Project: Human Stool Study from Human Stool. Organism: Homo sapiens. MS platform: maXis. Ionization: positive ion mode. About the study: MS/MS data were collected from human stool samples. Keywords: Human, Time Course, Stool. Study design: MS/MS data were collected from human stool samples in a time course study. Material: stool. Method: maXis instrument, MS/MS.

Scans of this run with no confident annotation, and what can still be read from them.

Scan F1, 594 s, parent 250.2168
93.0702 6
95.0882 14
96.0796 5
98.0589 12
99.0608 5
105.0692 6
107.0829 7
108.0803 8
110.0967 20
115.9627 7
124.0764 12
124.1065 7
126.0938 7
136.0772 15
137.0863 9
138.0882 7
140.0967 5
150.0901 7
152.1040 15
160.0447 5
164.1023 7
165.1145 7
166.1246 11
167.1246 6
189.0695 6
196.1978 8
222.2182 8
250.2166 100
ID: Best ion formula, uncertain: C16H28NO+.

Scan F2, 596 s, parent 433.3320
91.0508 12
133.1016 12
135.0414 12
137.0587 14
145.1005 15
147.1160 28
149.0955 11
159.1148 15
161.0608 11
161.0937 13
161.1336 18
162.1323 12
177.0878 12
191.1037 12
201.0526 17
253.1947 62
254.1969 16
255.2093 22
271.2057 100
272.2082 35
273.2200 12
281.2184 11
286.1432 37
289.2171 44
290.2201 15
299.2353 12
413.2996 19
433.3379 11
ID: Ion C27H45O4+, likely [M+H]+ of C27H44O4; structure open.

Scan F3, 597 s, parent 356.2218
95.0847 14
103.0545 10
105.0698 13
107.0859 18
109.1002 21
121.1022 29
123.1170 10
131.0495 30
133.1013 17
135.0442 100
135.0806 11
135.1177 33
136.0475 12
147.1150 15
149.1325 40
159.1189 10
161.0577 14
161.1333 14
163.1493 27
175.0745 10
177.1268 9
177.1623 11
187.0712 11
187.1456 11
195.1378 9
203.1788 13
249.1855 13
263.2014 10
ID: Best ion formula, uncertain: C22H30NO3+.
Annotated peaks: 95.0847: C7H11+; 103.0545: C8H7+; 105.0698: C8H9+; 107.0859: C8H11+; 109.1002: C8H13+; 123.1170: C9H15+; 131.0495: C9H7O+; 133.1013: C10H13+; 135.0442: C8H7O2+; 135.0806: C9H11O+; 135.1177: C10H15+; 149.1325: C11H17+; 161.1333: C12H17+; 175.0745: C11H11O2+; 177.1268: C12H17O+; 177.1623: C13H21+; 195.1378: C12H19O2+; 203.1788: C15H23+; 249.1855: C16H25O2+; 263.2014: C17H27O2+ (C5H3NO lost)

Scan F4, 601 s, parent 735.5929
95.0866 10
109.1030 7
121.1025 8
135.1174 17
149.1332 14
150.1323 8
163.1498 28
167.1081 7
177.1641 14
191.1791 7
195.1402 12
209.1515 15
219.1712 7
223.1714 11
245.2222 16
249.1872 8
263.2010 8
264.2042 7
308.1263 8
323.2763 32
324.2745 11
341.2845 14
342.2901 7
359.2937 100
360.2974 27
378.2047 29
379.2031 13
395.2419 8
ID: Best ion formula, uncertain: C48H79O5+. A better scan would help confirm this.

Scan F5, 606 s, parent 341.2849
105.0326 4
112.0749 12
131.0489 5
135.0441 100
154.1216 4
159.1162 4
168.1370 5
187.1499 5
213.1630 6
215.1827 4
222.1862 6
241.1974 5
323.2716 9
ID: The ion is C24H37O+. A better scan would help confirm this. Much of the strong signal is not assigned to this ion.

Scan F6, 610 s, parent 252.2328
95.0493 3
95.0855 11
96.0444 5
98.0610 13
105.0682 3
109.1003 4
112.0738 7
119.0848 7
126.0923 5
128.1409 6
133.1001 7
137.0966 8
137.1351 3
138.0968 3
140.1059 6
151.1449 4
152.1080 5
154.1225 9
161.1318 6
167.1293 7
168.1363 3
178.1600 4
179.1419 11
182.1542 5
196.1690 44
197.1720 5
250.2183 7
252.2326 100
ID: A weak lead: FA 12:2 amide of isobutylamine, C16H29NO, [M+H]+.
Annotated peaks: 95.0493: C6H7O+; 95.0855: C7H11+; 96.0444: C5H6NO+; 98.0610: C5H8NO+; 109.1003: C8H13+; 119.0848: C9H11+; 133.1001: C10H13+; 137.0966: C9H13O+; 140.1059: C8H14NO+; 154.1225: C9H16NO+ (C7H14 lost); 178.1600: C12H20N+ (C4H10O lost); 179.1419: C12H19O+ (C4H11N lost); 182.1542: C11H20NO+ (C5H10 lost); 196.1690: C12H22NO+ (C4H8 lost); 252.2326: precursor

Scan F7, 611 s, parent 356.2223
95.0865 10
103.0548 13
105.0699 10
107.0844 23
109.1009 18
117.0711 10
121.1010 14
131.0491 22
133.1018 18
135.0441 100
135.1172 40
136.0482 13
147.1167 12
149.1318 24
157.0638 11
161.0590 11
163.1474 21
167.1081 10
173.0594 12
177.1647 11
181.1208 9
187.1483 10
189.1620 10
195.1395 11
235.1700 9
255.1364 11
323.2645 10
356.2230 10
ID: Best ion formula, uncertain: C22H30NO3+.
Annotated peaks: 95.0865: C7H11+; 103.0548: C8H7+; 105.0699: C8H9+; 107.0844: C8H11+; 109.1009: C8H13+; 121.1010: C9H13+; 131.0491: C9H7O+; 133.1018: C10H13+; 135.0441: C8H7O2+; 135.1172: C10H15+; 147.1167: C11H15+; 149.1318: C11H17+; 157.0638: C11H9O+; 161.0590: C10H9O2+; 163.1474: C12H19+; 173.0594: C11H9O2+; 177.1647: C13H21+; 181.1208: C11H17O2+; 187.1483: C14H19+; 189.1620: C14H21+; 235.1700: C15H23O2+; 255.1364: C17H19O2+; 356.2230: precursor

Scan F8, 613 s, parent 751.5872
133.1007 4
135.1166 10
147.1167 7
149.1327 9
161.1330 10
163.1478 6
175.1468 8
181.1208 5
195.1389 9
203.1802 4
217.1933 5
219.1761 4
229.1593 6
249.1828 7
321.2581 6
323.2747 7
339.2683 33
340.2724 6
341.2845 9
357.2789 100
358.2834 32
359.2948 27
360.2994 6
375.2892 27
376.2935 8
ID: Best ion formula, uncertain: C48H79O6+. Likely class: Steroids and steroid derivatives.
Annotated peaks: 133.1007: C10H13+; 135.1166: C10H15+; 147.1167: C11H15+; 149.1327: C11H17+; 161.1330: C12H17+; 163.1478: C12H19+; 175.1468: C13H19+; 181.1208: C11H17O2+; 195.1389: C12H19O2+; 203.1802: C15H23+; 217.1933: C16H25+; 229.1593: C16H21O+; 249.1828: C16H25O2+; 321.2581: C24H33+; 323.2747: C24H35+; 339.2683: C24H35O+; 341.2845: C24H37O+; 357.2789: C24H37O2+; 359.2948: C24H39O2+; 375.2892: C24H39O3+

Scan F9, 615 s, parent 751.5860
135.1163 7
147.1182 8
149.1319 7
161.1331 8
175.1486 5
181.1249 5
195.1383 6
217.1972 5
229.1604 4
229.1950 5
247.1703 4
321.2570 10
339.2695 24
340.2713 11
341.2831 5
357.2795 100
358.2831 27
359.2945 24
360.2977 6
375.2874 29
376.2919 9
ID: [M+H]+ of C48H78O6; a weak lead is CC(CCC(=O)O)C1CCC2C3CCC4CC(OC(=O)CCC(C)C5CCC6C7CCC8CC(O)CCC8(C)C7CC(O)C56C)CCC4(C)C3CCC12C or something close to it. Likely class: Steroids and steroid derivatives.
Annotated peaks: 135.1163: C10H15+; 149.1319: C11H17+; 161.1331: C12H17+; 175.1486: C13H19+; 195.1383: C12H19O2+; 229.1950: C17H25+; 247.1703: C16H23O2+; 321.2570: C24H33+; 339.2695: C24H35O+; 341.2831: C24H37O+; 357.2795: C24H37O2+; 359.2945: C24H39O2+; 375.2874: C24H39O3+
Possible structures for C48H78O6 [M+H]+ (probability): 0.12 CC(CCC(=O)O)C1CCC2C3CCC4CC(OC(=O)CCC(C)C5CCC6C7CC(O)C8CC(O)CCC8(C)C7CCC56C)CCC4(C)C3CCC12C; 0.09 CC(CCC(=O)OC1CCC2(C)C(CCC3C2CC(O)C2(C)C(C(C)CCC(=O)O)CCC32)C1)C1CCC2C3CCC4CC(O)CCC4(C)C3CCC12C; 0.08 CC(CCC(=O)O)C1CCC2C3CCC4CC(OC(=O)CCC(C)C5CCC6C7CCC8CC(O)CCC8(C)C7CC(O)C56C)CCC4(C)C3CCC12C; 0.06 CC(CCC(=O)OC1CCC2(C)C(C1)CC(O)C1C2CCC2(C)C(C(C)CCC(=O)O)CCC12)C1CCC2C3CCC4CC(O)CCC4(C)C3CCC12C (in silico); 0.05 CC(CCC(=O)O)C1CCC2C3CCC4CC(OC(=O)CCC(C)C5CCC6C7C(O)CC8CC(O)CCC8(C)C7CCC56C)CCC4(C)C3CCC12C; 0.60 none of these

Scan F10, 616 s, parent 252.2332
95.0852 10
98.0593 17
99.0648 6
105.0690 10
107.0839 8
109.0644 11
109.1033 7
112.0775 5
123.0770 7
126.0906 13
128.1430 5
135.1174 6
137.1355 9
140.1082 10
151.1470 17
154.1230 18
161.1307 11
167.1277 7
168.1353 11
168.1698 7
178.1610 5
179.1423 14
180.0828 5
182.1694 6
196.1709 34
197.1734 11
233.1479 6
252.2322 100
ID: Ion C16H30NO+, likely [M+H]+ of C16H29NO; structure open.

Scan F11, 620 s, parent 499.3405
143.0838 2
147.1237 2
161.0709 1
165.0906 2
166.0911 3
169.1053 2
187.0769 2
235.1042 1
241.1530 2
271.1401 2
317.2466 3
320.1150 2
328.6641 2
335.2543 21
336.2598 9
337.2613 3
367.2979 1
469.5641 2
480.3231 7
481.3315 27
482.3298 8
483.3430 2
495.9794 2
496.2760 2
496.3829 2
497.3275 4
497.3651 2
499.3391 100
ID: Ion C29H48NaO5+, likely [M+Na]+ of C29H48O5; structure open. Likely class: Prenol lipids. A better scan would help confirm this.
Annotated peaks: 165.0906: C10H13O2+; 335.2543: C19H36NaO3+; 481.3315: C29H46NaO4+ (H2O lost); 499.3391: precursor
Possible structures for C29H48O5 [M+Na]+ (probability): 0.18 CC1=C(C)C(=O)C(CCC(C)(O)CCCC(C)CCCC(C)CCCC(C)C(=O)O)=C(C)C1=O; 0.13 Cc1c(C)c2c(c(C)c1O)CCC(C)(CCCC(C)CCCC(C)(O)CCCC(C)C(=O)O)O2 (in silico); 0.69 none of these

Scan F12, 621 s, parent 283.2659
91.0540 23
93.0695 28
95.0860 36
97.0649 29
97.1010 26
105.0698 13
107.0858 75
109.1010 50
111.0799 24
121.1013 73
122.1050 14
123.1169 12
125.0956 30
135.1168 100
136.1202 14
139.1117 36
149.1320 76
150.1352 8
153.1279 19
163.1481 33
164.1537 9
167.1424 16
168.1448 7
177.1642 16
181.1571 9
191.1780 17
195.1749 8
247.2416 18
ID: Formula: undetermined. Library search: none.

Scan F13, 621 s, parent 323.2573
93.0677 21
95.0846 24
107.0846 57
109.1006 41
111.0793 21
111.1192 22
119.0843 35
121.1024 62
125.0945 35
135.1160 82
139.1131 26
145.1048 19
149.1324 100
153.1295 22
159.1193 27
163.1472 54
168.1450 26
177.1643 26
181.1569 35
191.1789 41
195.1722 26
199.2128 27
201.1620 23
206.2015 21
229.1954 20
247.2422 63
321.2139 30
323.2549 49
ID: Best ion formula, uncertain: C18H36NaO3+.
Annotated peaks: 95.0846: C7H11+; 107.0846: C8H11+; 109.1006: C8H13+; 111.0793: C7H11O+; 119.0843: C9H11+; 125.0945: C6H14NaO+; 135.1160: C10H15+; 149.1324: C11H17+; 163.1472: C12H19+; 177.1643: C13H21+; 181.1569: C10H22NaO+; 195.1722: C11H24NaO+; 247.2422: C18H31+ (H5NaO3 lost); 323.2549: precursor
Possible structures for C18H36O3 [M+Na]+ (probability): 0.23 18-hydroxyoctadecanoic acid, O=C(O)CCCCCCCCCCCCCCCCCO; 0.11 10(S)-Hydroxyoctadecanoic acid, CCCCCCCCC(O)CCCCCCCCC(=O)O; 0.04 9-hydroxy-octadecanoate, CCCCCCCCCC(O)CCCCCCCC(=O)O; 0.04 11-Hydroxystearic acid, CCCCCCCC(O)CCCCCCCCCC(=O)O; 0.58 none of these

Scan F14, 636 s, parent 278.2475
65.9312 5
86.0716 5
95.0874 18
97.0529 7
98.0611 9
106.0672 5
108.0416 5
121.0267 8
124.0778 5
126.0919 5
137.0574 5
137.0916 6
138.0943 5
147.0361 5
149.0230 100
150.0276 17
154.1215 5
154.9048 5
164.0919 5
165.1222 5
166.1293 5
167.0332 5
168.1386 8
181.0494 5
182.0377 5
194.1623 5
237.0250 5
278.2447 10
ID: Best ion formula, uncertain: C18H32NO+. Much of the strong signal is not assigned to this ion.

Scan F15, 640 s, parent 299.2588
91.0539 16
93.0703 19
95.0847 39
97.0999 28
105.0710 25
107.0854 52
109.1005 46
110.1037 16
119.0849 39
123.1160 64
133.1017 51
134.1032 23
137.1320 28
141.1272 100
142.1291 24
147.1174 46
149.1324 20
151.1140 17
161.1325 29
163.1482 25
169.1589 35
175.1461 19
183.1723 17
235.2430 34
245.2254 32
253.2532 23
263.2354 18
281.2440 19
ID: [M+H]+ of C18H34O3; best candidate, uncertain: 10-Oxooctadecanoic acid, CCCCCCCCC(=O)CCCCCCCCC(=O)O. Likely class: Fatty Acyls.
Annotated peaks: 91.0539: C7H7+; 93.0703: C7H9+; 95.0847: C7H11+; 97.0999: C7H13+; 107.0854: C8H11+; 109.1005: C8H13+; 119.0849: C9H11+; 123.1160: C9H15+; 133.1017: C10H13+; 137.1320: C10H17+; 141.1272: C9H17O+; 147.1174: C11H15+; 149.1324: C11H17+; 161.1325: C12H17+; 163.1482: C12H19+; 169.1589: C11H21O+; 235.2430: C17H31+ (CH2O2 + H2O lost); 245.2254: C18H29+ (3 H2O lost); 253.2532: C17H33O+ (CH2O2 lost); 263.2354: C18H31O+ (2 H2O lost)
Possible structures for C18H34O3 [M+H]+ (probability): 0.62 10-Oxooctadecanoic acid, CCCCCCCCC(=O)CCCCCCCCC(=O)O; 0.04 FA 18:1+1O, CCCCCCCCC1OC1CCCCCCCC(=O)O; 0.34 none of these

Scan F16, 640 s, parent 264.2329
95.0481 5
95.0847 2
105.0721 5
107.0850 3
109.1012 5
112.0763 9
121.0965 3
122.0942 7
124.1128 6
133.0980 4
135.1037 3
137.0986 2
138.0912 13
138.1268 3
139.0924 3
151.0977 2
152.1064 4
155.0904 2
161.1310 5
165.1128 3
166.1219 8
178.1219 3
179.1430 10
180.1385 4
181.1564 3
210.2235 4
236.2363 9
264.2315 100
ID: Best ion formula, uncertain: C17H30NO+.
Annotated peaks: 95.0481: C6H7O+; 95.0847: C7H11+; 107.0850: C8H11+; 109.1012: C8H13+; 112.0763: C6H10NO+; 124.1128: C8H14N+; 135.1037: C9H13N+•; 138.0912: C8H12NO+; 138.1268: C9H16N+; 151.0977: C9H13NO+•; 152.1064: C9H14NO+; 161.1310: C12H17+; 166.1219: C10H16NO+ (C7H14 lost); 178.1219: C11H16NO+ (C6H14 lost); 179.1430: C12H19O+ (C5H11N lost); 180.1385: C11H18NO+ (C6H12 lost); 236.2363: C16H30N+ (CO lost); 264.2315: precursor
Possible structures for C17H29NO [M+H]+ (probability): 0.19 Victoxinine, C=C1C2CN(CCO)CC3C2C(C(C)C)CCC13C; 0.03 CC(C)C1CCC2=CC(=NO)CCC2(C)C1C(C)C; 0.78 none of these

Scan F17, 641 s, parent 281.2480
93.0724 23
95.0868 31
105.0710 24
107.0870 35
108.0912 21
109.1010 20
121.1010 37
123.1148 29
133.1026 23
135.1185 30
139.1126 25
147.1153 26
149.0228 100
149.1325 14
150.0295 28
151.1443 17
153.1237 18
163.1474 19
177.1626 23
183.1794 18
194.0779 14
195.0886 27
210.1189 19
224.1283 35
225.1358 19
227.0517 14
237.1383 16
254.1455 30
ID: Best ion formula, uncertain: C18H33O2+. Much of the strong signal is not assigned to this ion.

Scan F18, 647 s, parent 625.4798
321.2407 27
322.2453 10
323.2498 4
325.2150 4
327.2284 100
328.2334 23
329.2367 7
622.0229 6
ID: Tentative formulas, best first: C35H65N2O7+ 0.08. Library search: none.

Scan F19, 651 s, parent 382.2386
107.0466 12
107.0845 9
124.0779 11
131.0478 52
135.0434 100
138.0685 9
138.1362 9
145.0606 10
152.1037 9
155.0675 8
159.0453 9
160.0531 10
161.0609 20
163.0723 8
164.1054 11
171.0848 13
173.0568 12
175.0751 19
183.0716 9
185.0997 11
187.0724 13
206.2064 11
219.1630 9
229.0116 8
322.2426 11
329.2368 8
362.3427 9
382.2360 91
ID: Best ion formula, uncertain: C24H32NO3+. Likely class: Benzodioxoles.
Annotated peaks: 107.0845: C8H11+; 131.0478: C9H7O+; 135.0434: C8H7O2+; 164.1054: C10H14NO+; 175.0751: C11H11O2+; 382.2360: precursor
